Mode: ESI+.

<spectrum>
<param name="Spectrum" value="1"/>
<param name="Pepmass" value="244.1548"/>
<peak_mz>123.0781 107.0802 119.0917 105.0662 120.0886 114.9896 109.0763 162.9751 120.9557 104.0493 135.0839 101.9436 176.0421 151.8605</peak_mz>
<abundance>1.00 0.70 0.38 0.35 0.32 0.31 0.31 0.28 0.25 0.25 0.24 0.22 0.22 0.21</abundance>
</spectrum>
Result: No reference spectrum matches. No formula scored well. By mass alone: 109.0763 C6H9N2+. Observed at 11.5 min.

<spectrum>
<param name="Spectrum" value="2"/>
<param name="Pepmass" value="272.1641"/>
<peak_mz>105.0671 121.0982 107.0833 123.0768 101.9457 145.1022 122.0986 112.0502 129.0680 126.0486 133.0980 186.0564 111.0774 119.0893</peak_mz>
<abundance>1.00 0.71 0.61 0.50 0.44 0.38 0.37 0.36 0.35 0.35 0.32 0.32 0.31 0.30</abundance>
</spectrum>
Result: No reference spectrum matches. No formula scored well. Observed at 11.6 min.

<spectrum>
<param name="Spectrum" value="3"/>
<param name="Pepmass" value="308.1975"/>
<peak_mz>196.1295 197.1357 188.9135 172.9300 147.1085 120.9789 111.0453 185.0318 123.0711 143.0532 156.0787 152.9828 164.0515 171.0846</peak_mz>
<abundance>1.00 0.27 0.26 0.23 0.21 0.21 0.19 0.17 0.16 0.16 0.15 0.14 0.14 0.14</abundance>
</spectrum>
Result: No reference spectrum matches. No formula scored well. Observed at 11.6 min.

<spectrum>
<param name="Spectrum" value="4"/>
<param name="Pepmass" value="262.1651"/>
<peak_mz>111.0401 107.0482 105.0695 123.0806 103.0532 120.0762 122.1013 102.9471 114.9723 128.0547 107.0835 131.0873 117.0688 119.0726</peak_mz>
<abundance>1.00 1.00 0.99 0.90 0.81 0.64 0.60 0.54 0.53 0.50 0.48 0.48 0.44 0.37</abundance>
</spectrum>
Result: Best ion formula, uncertain: C12H24NO5+. This ion alone may not settle the call. Some main peaks are unassigned, so the spectrum may be mixed. Observed at 11.7 min.

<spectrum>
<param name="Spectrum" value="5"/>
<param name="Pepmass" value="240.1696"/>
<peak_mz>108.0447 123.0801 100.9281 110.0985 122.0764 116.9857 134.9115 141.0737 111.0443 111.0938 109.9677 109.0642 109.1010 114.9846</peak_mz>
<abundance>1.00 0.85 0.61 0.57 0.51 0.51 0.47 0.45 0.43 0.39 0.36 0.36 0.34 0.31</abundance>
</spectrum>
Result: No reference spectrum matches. No formula scored well. By mass alone: 111.0443 C6H7O2+, 109.1010 C8H13+, 108.0447 C6H6NO+. Observed at 11.8 min.

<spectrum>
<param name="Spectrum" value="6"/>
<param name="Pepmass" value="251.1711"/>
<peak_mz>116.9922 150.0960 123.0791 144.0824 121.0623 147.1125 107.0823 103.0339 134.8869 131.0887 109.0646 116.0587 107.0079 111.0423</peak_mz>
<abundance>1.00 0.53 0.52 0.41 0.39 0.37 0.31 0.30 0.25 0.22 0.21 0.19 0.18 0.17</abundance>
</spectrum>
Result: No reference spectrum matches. No formula scored well. By mass alone: 147.1125 C6H15N2O2+. Observed at 11.8 min.

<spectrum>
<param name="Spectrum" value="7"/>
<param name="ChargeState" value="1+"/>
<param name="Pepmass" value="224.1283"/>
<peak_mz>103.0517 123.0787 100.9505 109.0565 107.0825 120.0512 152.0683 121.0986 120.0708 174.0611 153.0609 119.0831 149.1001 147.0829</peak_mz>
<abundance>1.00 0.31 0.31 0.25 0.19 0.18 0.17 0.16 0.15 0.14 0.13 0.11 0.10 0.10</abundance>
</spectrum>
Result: Best ion formula, uncertain: C12H18NO3+. A better scan would help confirm this. Some main peaks are unassigned, so the spectrum may be mixed. Observed at 11.8 min.

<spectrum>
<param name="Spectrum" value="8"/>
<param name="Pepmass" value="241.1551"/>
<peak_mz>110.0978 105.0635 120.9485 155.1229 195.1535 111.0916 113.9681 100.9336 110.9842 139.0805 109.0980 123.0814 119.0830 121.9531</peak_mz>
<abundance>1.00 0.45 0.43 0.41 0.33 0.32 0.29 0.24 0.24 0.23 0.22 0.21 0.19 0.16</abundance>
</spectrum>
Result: Best ion formula, uncertain: C12H21N2O3+. A better scan would help confirm this. Some main peaks are unassigned, so the spectrum may be mixed. Observed at 11.8 min.

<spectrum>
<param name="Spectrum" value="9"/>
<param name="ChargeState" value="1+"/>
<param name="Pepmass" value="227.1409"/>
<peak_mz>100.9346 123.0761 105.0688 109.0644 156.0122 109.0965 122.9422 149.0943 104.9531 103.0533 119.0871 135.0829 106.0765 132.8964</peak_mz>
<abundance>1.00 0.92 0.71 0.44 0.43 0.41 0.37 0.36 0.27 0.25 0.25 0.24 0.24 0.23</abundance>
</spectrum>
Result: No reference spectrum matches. No formula scored well. Precursor loses C6H6 to 149.0943. Observed at 11.8 min.

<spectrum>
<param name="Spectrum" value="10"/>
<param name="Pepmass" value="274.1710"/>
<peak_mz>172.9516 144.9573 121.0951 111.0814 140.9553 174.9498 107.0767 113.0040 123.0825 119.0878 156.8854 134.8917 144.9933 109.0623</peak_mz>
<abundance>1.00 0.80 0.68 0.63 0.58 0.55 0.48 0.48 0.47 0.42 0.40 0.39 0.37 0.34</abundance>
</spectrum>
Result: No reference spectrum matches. No formula scored well. Observed at 11.9 min.

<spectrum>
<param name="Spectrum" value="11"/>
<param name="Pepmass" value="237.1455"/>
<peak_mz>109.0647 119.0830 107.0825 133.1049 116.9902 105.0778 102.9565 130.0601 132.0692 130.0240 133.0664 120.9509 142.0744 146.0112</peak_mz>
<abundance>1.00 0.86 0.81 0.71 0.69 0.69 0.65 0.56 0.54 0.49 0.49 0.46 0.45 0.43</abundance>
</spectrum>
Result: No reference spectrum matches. No formula scored well. Observed at 11.9 min.

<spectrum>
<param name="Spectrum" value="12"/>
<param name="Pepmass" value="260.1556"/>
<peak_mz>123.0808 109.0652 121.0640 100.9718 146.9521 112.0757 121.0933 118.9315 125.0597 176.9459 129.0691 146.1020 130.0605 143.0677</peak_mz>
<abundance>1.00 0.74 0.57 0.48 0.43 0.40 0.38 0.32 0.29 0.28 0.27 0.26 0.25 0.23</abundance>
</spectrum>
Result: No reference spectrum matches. No formula scored well. Observed at 11.9 min.

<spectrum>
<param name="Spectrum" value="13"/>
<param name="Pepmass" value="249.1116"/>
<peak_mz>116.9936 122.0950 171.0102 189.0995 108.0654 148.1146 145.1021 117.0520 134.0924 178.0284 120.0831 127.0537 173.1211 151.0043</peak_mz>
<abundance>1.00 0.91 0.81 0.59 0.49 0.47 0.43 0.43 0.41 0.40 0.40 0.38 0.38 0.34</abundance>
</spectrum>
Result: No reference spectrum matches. No formula scored well. Observed at 12.0 min.

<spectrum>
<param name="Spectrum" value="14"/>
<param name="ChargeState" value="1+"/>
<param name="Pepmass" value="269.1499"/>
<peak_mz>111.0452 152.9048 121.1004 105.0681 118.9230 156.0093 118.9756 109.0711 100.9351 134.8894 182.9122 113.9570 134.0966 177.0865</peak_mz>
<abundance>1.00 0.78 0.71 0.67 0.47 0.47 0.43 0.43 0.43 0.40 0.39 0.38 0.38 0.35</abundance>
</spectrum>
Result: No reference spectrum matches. No formula scored well. By mass alone: 134.0966 C9H12N+. Observed at 12.0 min.

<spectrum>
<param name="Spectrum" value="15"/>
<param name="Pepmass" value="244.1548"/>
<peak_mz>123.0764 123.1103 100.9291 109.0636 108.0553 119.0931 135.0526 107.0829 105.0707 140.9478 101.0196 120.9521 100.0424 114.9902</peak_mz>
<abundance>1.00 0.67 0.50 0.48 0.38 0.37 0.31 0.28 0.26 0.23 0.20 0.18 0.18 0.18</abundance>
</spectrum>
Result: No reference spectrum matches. No formula scored well. By mass alone: 108.0553 C5H6N3+. Observed at 12.0 min.

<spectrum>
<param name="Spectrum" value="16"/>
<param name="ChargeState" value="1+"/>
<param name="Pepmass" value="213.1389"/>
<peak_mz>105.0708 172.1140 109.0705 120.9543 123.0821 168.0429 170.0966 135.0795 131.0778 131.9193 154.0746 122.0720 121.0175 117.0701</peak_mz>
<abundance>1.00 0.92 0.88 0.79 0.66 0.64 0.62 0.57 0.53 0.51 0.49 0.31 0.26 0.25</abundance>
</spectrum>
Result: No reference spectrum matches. No formula scored well. By mass alone: 170.0966 C12H12N+, 117.0701 C9H9+. Observed at 12.1 min.

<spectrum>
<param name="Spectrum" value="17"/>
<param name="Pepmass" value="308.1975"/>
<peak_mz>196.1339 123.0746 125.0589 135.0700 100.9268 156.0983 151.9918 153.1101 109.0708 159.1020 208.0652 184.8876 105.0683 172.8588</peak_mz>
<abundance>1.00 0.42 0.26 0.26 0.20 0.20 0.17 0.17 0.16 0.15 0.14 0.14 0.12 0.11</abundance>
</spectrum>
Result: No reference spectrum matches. No formula scored well. By mass alone: 159.1020 C8H15O3+. Observed at 12.1 min.

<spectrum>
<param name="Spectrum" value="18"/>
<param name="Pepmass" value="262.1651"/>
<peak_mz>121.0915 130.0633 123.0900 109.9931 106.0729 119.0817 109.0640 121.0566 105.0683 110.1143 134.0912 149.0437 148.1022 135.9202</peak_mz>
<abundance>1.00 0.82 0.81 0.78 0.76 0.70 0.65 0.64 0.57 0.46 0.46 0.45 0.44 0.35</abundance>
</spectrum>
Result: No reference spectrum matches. No formula scored well. Observed at 12.2 min.

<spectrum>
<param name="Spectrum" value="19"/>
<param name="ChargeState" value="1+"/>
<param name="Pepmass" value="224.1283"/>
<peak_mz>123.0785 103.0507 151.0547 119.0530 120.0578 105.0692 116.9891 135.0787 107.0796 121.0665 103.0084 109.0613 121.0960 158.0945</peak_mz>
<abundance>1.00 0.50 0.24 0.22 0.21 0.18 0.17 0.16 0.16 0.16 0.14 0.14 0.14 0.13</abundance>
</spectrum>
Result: Best ion formula, uncertain: C12H18NO3+. Some main peaks are unassigned, so the spectrum may be mixed. Observed at 12.2 min.

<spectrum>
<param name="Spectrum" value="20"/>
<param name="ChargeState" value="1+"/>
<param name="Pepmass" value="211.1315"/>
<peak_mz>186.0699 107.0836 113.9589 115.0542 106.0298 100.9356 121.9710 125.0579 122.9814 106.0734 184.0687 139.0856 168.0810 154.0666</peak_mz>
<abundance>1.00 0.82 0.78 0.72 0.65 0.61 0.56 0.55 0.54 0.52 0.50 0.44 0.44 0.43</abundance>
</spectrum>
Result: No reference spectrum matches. No formula scored well. Observed at 12.3 min.

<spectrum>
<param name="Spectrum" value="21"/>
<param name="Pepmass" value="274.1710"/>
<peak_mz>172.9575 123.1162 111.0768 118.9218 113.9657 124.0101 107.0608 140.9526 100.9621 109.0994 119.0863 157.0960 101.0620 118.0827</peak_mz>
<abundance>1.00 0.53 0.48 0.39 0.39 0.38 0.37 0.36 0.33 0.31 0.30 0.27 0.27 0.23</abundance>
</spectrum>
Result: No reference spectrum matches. No formula scored well. Observed at 12.3 min.

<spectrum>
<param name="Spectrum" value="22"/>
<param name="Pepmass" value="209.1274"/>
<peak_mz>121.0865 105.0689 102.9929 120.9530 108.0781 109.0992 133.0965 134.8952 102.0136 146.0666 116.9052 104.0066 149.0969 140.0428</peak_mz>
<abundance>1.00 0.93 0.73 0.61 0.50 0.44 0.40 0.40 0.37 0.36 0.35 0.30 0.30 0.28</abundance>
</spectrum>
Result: The ion at 105.0689 would be the monomer if this is a proton-bound dimer. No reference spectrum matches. No formula scored well. Observed at 12.4 min.

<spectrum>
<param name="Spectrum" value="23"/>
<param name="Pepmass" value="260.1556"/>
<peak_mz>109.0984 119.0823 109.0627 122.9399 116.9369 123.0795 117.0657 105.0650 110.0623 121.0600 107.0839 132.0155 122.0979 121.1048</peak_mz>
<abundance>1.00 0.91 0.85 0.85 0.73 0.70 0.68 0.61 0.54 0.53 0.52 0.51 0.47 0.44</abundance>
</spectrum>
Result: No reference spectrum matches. No formula scored well. Observed at 12.5 min.

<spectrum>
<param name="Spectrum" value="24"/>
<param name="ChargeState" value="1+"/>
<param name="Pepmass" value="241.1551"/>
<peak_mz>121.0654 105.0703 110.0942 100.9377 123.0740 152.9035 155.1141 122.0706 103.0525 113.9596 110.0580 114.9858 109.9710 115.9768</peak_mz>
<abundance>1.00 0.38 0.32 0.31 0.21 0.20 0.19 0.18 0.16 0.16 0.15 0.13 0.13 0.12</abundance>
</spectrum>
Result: Best ion formula, uncertain: C12H21N2O3+. Some main peaks are unassigned, so the spectrum may be mixed. Observed at 12.5 min.

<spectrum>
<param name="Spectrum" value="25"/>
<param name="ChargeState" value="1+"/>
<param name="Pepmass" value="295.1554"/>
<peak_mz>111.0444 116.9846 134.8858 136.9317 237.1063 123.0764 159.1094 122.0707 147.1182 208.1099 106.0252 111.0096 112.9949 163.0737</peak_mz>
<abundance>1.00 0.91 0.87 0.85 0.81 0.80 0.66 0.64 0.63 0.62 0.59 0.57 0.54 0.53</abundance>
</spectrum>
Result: Best ion formula, uncertain: C16H23O5+. The call may need more than this one scan. Some main peaks are unassigned, so the spectrum may be mixed. Observed at 12.6 min.

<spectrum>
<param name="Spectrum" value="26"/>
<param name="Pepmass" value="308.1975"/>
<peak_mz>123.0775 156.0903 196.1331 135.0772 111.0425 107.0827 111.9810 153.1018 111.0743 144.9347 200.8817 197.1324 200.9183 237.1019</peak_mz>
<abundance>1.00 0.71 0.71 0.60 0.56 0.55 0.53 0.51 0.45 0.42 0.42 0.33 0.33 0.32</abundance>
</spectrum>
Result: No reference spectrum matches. No formula scored well. Observed at 12.6 min.

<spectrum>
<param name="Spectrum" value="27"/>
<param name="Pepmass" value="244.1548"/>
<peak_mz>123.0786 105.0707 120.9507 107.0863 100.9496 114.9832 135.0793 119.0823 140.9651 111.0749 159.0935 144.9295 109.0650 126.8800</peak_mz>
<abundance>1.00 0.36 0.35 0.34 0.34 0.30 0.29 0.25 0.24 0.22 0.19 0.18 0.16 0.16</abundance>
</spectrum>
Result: Best ion formula, uncertain: C12H22NO4+. A better scan would help confirm this. Some main peaks are unassigned, so the spectrum may be mixed. Observed at 12.7 min.

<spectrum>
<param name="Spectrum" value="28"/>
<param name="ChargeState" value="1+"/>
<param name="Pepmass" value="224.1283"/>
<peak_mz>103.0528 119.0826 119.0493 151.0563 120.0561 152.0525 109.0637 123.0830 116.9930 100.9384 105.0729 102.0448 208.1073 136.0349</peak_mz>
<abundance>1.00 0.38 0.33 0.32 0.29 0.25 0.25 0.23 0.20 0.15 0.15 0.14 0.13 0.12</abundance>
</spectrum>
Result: Best ion formula, uncertain: C12H18NO3+. Some main peaks are unassigned, so the spectrum may be mixed. Observed at 12.7 min.

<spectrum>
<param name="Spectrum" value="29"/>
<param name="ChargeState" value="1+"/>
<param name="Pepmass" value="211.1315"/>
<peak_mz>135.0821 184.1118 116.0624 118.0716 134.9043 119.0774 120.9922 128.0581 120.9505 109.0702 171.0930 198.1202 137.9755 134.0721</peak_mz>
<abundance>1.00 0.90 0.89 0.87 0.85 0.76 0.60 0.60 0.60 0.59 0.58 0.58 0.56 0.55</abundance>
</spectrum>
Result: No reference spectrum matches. No formula scored well. Observed at 12.7 min.

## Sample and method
Listed for the study as a whole: rat, mouse
Mass spectrometer: 6530 QTOF/MS
Preparation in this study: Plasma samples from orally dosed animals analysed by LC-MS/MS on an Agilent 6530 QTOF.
Run details: material: plasma; time: 4 h
Project: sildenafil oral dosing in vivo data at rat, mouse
